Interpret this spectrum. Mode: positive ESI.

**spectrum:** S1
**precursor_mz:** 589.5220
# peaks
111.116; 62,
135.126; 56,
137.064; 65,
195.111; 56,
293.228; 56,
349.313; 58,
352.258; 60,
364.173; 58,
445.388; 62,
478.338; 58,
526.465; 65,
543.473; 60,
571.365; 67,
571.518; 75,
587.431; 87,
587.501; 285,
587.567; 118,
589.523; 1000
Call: Ion formula probably C36H70NaO4+. Another ion of the same compound would help confirm this. Eluted at 11.2 min.

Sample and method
Acquired on: maXis
Study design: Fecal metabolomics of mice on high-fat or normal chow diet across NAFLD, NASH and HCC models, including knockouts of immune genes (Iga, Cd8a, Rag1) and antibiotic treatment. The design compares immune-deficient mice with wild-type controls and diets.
Run type: blank
Method: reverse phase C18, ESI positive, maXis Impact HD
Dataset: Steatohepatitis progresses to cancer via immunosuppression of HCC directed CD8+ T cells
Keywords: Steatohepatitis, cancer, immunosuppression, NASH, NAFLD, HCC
